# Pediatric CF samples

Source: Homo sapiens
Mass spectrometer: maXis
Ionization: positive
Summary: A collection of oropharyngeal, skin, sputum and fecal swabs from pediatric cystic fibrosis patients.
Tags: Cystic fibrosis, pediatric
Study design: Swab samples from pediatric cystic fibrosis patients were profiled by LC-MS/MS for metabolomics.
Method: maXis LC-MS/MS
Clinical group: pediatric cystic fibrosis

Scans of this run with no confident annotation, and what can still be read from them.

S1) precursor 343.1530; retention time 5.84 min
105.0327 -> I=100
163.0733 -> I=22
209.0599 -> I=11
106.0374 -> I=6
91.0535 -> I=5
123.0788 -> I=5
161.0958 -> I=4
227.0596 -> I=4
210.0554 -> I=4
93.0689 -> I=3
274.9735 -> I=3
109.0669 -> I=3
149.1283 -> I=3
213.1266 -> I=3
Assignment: Tentatively Di(propylene glycol) dibenzoate, CC(COCC(C)OC(=O)c1ccccc1)OC(=O)c1ccccc1 or a related isomer (C20H22O5, [M+H]+).
Possible structures for C20H22O5 [M+H]+ (probability): Di(propylene glycol) dibenzoate, CC(COCC(C)OC(=O)c1ccccc1)OC(=O)c1ccccc1, p=0.21; 3-(3-benzoyloxypropoxy)propyl benzoate, O=C(OCCCOCCCOC(=O)c1ccccc1)c1ccccc1, p=0.05; 2-(2-benzoyloxypropoxy)propyl benzoate, CC(COC(=O)c1ccccc1)OCC(C)OC(=O)c1ccccc1, p=0.04; none of these, p=0.70

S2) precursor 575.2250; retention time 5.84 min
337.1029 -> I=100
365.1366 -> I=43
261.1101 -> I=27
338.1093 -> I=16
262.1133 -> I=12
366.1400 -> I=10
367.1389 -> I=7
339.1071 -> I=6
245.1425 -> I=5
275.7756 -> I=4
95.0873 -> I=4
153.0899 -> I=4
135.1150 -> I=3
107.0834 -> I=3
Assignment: Likely formula C31H36O9 ([M+Na]+, ion C31H36NaO9+). This scan alone may not settle the call.

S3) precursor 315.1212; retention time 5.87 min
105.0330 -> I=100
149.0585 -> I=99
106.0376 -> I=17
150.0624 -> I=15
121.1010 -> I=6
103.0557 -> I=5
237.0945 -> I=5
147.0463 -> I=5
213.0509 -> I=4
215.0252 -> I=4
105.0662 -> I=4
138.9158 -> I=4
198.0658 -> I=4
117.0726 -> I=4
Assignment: Tentatively Diethylene glycol dibenzoate, O=C(OCCOCCOC(=O)c1ccccc1)c1ccccc1 (C18H18O5, [M+H]+). Class: Benzene and substituted derivatives. This scan alone may not settle the call.
Possible structures for C18H18O5 [M+H]+ (probability): Diethylene glycol dibenzoate, O=C(OCCOCCOC(=O)c1ccccc1)c1ccccc1, p=0.68; none of these, p=0.32

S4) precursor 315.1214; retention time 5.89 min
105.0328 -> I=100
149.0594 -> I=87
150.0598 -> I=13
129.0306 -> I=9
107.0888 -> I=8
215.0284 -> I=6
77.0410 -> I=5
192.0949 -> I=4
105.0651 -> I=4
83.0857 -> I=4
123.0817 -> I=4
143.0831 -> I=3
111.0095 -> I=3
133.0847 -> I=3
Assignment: Tentatively Diethylene glycol dibenzoate, O=C(OCCOCCOC(=O)c1ccccc1)c1ccccc1 (C18H18O5, [M+H]+). Class: Benzene and substituted derivatives. This scan alone may not settle the call.
Possible structures for C18H18O5 [M+H]+ (probability): Diethylene glycol dibenzoate, O=C(OCCOCCOC(=O)c1ccccc1)c1ccccc1, p=0.68; none of these, p=0.32

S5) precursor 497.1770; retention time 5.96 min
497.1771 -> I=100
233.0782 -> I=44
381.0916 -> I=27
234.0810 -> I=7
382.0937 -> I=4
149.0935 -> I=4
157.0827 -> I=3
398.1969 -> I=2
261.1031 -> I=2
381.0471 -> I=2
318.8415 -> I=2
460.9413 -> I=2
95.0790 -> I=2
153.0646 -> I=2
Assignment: Best ion formula, uncertain: C25H30NaO9+. This scan alone may not settle the call.

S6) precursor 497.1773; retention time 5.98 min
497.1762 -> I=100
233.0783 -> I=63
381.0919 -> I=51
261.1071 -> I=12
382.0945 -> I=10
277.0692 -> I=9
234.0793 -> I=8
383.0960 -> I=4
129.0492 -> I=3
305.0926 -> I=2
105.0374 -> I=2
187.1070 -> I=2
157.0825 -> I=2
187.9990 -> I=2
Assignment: Best ion formula, uncertain: C25H30NaO9+. This scan alone may not settle the call.

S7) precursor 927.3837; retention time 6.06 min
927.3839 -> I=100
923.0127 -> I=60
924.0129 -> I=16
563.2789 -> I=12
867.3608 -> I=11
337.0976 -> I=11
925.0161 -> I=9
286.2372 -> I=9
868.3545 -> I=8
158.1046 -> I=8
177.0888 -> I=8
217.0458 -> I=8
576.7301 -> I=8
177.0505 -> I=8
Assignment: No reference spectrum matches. No formula scored well. Precursor loses C2H4O2 to 867.3608.

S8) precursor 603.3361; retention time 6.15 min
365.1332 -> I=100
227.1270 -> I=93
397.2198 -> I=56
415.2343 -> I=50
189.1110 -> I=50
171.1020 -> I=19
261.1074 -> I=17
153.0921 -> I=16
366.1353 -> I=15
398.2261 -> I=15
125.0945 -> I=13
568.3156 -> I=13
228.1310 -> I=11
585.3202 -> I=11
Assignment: Best ion formula, uncertain: C30H51O12+. This scan alone may not settle the call.

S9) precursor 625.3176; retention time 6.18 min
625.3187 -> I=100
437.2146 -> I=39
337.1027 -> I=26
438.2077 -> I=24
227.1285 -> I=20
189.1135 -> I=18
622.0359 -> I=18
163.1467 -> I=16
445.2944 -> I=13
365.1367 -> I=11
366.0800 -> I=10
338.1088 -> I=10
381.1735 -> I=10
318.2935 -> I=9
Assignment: Best ion formula, uncertain: C30H50NaO12+. This scan alone may not settle the call.

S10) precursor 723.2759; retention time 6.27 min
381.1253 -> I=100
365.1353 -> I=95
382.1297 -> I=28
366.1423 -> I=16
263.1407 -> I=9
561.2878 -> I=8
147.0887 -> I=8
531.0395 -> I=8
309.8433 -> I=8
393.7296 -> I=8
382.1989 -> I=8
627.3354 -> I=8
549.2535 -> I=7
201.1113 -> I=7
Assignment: Best ion formula, uncertain: C40H44NaO11+. This scan alone may not settle the call.

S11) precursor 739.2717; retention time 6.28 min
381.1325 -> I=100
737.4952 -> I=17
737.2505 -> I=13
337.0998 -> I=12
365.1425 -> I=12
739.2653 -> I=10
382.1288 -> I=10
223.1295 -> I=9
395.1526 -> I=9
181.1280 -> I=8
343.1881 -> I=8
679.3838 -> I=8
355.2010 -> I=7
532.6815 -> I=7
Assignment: Fragments: 381.1325 C22H21O6+, 355.2010 C24H28NaO+, 223.1295 C11H20NaO3+. Best ion formula, uncertain: C40H44NaO12+.

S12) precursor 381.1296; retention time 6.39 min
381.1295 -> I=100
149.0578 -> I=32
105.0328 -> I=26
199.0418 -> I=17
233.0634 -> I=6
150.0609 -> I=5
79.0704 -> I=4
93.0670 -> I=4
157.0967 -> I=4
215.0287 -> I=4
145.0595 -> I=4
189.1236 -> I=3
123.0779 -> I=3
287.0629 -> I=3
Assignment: Tentatively Triethylene glycol dibenzoate, O=C(OCCOCCOCCOC(=O)c1ccccc1)c1ccccc1 (C20H22O6, [M+Na]+). This scan alone may not settle the call.
Possible structures for C20H22O6 [M+Na]+ (probability): Triethylene glycol dibenzoate, O=C(OCCOCCOCCOC(=O)c1ccccc1)c1ccccc1, p=0.67; 2-[2-[2-(2-benzoyloxyethoxy)ethoxy]ethyl]benzoic acid, O=C(OCCOCCOCCc1ccccc1C(=O)O)c1ccccc1, p=0.07; none of these, p=0.26

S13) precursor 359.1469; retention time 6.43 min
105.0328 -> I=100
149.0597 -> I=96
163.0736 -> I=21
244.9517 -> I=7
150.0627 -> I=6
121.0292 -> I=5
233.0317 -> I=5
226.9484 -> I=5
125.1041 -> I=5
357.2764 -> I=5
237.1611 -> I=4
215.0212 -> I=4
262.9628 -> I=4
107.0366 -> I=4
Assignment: Tentatively Triethylene glycol dibenzoate, O=C(OCCOCCOCCOC(=O)c1ccccc1)c1ccccc1 (C20H22O6, [M+H]+). This scan alone may not settle the call.
Possible structures for C20H22O6 [M+H]+ (probability): Triethylene glycol dibenzoate, O=C(OCCOCCOCCOC(=O)c1ccccc1)c1ccccc1, p=0.56; 2-[2-[2-(2-benzoyloxyethoxy)ethoxy]ethyl]benzoic acid, O=C(OCCOCCOCCc1ccccc1C(=O)O)c1ccccc1, p=0.06; none of these, p=0.38

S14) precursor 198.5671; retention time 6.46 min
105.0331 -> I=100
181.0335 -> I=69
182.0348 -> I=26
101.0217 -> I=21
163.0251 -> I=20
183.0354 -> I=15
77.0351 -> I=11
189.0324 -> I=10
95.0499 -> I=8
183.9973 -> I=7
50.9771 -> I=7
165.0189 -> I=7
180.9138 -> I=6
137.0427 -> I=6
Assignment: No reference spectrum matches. No formula scored well.

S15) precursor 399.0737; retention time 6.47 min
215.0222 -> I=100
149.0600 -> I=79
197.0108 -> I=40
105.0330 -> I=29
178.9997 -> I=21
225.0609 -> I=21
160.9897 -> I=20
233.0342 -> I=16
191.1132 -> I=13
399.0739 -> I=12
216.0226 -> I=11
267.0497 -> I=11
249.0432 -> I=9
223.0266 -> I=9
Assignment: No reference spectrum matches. Candidate ion formulas, none certain: C18H15N4O5S+, score 0.08.

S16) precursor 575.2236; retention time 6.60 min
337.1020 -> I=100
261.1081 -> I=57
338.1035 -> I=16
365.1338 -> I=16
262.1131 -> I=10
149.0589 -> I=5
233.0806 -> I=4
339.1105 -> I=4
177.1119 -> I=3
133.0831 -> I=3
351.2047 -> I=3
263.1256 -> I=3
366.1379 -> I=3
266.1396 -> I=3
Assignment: Fragments: 365.1338 C20H22NaO5+, 337.1020 C18H18NaO5+, 261.1081 C13H18NaO4+, 233.0806 C13H13O4+, 149.0589 C9H9O2+. Best ion formula, uncertain: C31H36NaO9+.

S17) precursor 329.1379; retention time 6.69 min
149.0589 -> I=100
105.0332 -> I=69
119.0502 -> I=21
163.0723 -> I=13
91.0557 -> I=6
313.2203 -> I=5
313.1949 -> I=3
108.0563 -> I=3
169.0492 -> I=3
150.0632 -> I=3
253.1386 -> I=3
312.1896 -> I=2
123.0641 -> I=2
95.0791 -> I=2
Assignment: Likely formula C19H20O5 ([M+H]+, ion C19H21O5+). This scan alone may not settle the call.

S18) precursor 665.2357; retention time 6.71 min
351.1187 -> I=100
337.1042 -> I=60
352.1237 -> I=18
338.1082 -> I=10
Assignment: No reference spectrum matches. Candidate ion formulas, none certain: C25H42N2NaO17+, score 0.12.

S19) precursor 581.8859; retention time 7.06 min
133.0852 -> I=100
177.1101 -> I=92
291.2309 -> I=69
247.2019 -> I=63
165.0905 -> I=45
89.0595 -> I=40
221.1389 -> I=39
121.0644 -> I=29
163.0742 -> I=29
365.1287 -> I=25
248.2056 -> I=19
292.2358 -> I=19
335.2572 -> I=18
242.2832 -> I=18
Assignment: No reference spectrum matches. No formula scored well. Small ions: 121.0644 C8H9O+, 89.0595 C4H9O2+. Often a marker: 89.0595 (polyethylene glycol unit); isomers are possible.

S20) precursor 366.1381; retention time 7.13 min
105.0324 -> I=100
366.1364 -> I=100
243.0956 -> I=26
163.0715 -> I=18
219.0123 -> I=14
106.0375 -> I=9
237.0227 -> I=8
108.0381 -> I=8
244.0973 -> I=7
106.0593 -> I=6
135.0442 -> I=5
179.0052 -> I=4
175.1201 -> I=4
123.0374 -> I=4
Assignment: Best ion formula, uncertain: C14H24NO10+. May be an in-source fragment.

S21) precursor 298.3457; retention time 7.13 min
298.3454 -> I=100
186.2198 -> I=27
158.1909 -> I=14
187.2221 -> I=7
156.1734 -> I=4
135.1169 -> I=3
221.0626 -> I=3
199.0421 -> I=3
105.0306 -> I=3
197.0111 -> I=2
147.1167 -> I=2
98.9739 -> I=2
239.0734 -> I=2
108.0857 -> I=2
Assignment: Composition C20H44N+; not identified further. This scan alone may not settle the call.

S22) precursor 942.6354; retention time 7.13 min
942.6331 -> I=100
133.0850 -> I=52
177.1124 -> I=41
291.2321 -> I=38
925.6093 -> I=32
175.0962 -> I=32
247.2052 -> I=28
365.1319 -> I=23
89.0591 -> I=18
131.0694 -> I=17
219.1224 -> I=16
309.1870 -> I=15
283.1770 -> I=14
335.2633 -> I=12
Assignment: Main product ions: 177.1124 C8H17O4+, 133.0850 C6H13O3+. Best ion formula, uncertain: C47H92NO17+.

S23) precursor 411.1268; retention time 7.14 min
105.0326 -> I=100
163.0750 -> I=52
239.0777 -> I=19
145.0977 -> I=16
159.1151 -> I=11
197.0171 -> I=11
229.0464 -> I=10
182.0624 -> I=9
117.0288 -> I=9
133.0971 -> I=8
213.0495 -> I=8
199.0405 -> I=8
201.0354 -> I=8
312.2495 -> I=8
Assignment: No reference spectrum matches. No formula scored well.

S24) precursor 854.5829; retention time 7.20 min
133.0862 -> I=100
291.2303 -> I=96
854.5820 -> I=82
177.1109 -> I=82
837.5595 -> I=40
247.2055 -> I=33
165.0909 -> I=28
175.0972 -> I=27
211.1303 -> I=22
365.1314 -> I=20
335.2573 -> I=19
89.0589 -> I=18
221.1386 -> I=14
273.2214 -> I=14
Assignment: Fragment formulas: 291.2303 C19H31O2+, 247.2055 C17H27O+, 177.1109 C8H17O4+, 133.0862 C6H13O3+. Likely formula C43H80O15 ([M+NH4]+, ion C43H84NO15+).
Possible structures for C43H80O15 [M+NH4]+ (probability): CCCCCCCCCc1ccc(OCCOCCOCCOCCOCCOCCOCCOCCOCCOCCOCCOCCOCCOCCO)cc1, p=0.41; CCCCCCC(C)(C)c1ccc(OCCOCCOCCOCCOCCOCCOCCOCCOCCOCCOCCOCCOCCOCCO)cc1, p=0.19; none of these, p=0.40

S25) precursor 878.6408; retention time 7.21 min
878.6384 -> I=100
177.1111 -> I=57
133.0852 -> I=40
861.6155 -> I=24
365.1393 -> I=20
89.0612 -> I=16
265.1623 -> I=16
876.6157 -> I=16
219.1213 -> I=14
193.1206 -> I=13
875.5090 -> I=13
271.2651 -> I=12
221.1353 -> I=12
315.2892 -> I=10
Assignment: Best ion formula, uncertain: C43H92NO16+. This scan alone may not settle the call.

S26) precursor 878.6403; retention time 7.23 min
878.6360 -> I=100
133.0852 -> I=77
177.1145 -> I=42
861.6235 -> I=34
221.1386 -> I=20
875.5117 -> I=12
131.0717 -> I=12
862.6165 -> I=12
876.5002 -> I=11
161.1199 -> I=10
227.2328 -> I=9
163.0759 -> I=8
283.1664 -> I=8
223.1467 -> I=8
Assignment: Peaks explained: 223.1467 C17H19+, 221.1386 C10H21O5+, 163.0759 C10H11O2+, 133.0852 C6H13O3+. Best ion formula, uncertain: C43H92NO16+.

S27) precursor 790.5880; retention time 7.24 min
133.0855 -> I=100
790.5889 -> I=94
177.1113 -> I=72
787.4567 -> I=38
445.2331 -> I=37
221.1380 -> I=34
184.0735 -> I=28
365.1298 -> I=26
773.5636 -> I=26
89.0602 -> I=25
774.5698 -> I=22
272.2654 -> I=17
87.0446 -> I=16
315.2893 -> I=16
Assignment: Fragment formulas: 773.5636 C39H81O14+, 221.1380 C10H21O5+, 177.1113 C8H17O4+, 133.0855 C6H13O3+, 89.0602 C4H9O2+, 87.0446 C4H7O2+. Best ion formula, uncertain: C39H84NO14+.
Possible structures for C39H80O14 [M+NH4]+ (probability): CCCCCCCCCCCCCOCCOCCOCCOCCOCCOCCOCCOCCOCCOCCOCCOCCOCCO, p=0.27; CC(C)CCCCCCCCCCOCCOCCOCCOCCOCCOCCOCCOCCOCCOCCOCCOCCOCCO, p=0.03; none of these, p=0.70

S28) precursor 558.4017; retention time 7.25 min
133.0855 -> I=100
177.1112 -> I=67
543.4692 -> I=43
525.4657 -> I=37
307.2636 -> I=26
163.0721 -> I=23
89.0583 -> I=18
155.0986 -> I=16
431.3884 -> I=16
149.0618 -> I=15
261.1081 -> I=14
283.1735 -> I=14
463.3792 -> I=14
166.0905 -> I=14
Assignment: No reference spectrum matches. No formula scored well. Small ions: 133.0855 C6H13O3+. Often a marker: 133.0855 (polyethylene glycol unit); isomers are possible.

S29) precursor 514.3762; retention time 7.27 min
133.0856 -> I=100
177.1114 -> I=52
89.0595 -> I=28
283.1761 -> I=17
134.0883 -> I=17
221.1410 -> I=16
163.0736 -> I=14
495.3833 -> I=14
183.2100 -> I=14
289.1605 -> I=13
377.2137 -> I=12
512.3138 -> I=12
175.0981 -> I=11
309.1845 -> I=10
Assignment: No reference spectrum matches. No formula scored well. Small ions: 133.0856 C6H13O3+, 89.0595 C4H9O2+. Often a marker: 133.0856 (polyethylene glycol unit), 89.0595 (polyethylene glycol unit); isomers are possible.
